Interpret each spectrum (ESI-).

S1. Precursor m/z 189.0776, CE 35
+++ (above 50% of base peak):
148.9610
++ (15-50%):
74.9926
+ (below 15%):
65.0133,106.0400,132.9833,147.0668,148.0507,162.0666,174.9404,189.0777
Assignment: Fragments with one fitting formula: 106.0400 C5H4N3-. tR 21.7 min.

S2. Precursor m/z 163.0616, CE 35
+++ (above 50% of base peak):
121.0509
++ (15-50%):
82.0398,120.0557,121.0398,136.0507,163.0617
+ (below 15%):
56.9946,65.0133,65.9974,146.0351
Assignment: Mass differences fit C2H2O to 121.0509, HNCO to 120.0557. Fragments with one fitting formula: 121.0509 C5H5N4-, 120.0557 C6H6N3-, 82.0398 C3H4N3-. tR 21.7 min.

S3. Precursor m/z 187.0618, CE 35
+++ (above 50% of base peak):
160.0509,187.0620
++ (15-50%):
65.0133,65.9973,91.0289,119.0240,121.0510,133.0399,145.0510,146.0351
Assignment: Fragments with one fitting formula: 121.0510 C5H5N4-, 91.0289 C5H3N2-. tR 21.7 min.

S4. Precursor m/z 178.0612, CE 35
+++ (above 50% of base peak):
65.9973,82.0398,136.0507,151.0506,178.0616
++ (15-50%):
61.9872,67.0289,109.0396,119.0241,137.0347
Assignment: Fragments with one fitting formula: 109.0396 C5H5N2O-, 82.0398 C3H4N3-, 67.0289 C3H3N2-. tR 21.7 min.

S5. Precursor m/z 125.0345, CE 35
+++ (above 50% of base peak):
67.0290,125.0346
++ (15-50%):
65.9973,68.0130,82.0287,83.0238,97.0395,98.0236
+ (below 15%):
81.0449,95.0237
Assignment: Mass differences fit HCN to 98.0236, CO to 97.0395, C2H2O to 83.0238, HNCO to 82.0287. Fragments with one fitting formula: 98.0236 C4H4NO2-, 97.0395 C4H5N2O-, 95.0237 C4H3N2O-, 83.0238 C3H3N2O-, 82.0287 C4H4NO-, 81.0449 C4H5N2-, 68.0130 C3H2NO-, 67.0290 C3H3N2-. tR 21.7 min.

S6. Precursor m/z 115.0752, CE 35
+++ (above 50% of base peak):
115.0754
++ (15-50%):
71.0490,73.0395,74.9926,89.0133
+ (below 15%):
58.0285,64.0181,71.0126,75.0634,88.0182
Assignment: Fragments with one fitting formula: 73.0395 C2H5N2O-, 71.0490 C4H7O-, 71.0126 C3H3O2-. The spectrum may be mixed. tR 21.7 min.

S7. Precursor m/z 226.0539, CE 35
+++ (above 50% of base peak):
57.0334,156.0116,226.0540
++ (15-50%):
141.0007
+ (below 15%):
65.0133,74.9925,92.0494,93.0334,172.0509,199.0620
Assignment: Fragments with one fitting formula: 93.0334 C6H5O-, 92.0494 C6H6N-, 57.0334 C3H5O-. tR 21.7 min.

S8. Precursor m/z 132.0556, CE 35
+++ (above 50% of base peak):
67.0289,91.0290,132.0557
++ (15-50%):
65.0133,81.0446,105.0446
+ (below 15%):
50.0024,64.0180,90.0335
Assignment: Mass differences fit HCN to 105.0446. Fragments with one fitting formula: 105.0446 C6H5N2-, 91.0290 C5H3N2-, 64.0180 C4H2N-. tR 21.8 min.

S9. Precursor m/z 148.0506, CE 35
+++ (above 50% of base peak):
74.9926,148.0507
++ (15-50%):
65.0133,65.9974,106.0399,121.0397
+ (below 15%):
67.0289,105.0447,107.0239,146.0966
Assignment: Mass differences fit C2H2O to 106.0399, HNCO to 105.0447. Fragments with one fitting formula: 106.0399 C5H4N3-, 105.0447 C6H5N2-, 67.0289 C3H3N2-. tR 21.8 min.

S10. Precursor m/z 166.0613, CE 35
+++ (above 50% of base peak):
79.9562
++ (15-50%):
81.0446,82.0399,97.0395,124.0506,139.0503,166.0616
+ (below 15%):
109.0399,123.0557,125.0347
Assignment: Fragments with one fitting formula: 139.0503 C6H7N2O2-, 125.0347 C5H5N2O2-, 124.0506 C5H6N3O-, 109.0399 C5H5N2O-, 97.0395 C4H5N2O-, 82.0399 C3H4N3-, 81.0446 C4H5N2-. tR 21.8 min.

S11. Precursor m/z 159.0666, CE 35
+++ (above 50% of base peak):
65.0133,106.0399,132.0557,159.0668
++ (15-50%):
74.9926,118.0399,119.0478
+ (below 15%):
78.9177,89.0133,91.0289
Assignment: Fragments with one fitting formula: 118.0399 C6H4N3-, 106.0399 C5H4N3-, 91.0289 C5H3N2-. tR 21.8 min.

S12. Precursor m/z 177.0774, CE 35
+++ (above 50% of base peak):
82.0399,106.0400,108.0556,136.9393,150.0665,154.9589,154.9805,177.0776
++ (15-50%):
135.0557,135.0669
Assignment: Fragments with one fitting formula: 108.0556 C5H6N3-, 106.0400 C5H4N3-, 82.0399 C3H4N3-. tR 21.8 min.

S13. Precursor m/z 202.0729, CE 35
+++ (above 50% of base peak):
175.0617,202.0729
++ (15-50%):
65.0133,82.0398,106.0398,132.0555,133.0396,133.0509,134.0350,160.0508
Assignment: Fragments with one fitting formula: 133.0509 C6H5N4-, 132.0555 C7H6N3-, 106.0398 C5H4N3-, 82.0398 C3H4N3-. tR 21.8 min.

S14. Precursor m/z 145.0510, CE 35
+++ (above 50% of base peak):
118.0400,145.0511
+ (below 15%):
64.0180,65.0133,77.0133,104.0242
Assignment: Mass differences fit HCN to 118.0400. C7H5N4-; most likely C7H6N4 as [M-H]-. No structure assigned. tR 21.8 min.

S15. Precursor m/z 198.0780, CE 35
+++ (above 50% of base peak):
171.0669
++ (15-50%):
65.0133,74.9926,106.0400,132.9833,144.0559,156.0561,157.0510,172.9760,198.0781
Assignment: Fragments with one fitting formula: 106.0400 C5H4N3-. tR 21.8 min.

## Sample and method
MS platform: Q Exactive
This injection: material: standard mix of compounds in water; method: HILIC negative mode DDA; run type: standard; chromatography: HILIC; SeQuant ZIC- pHILIC (150 x 2.1mm,5um); sample source: Standards
Title: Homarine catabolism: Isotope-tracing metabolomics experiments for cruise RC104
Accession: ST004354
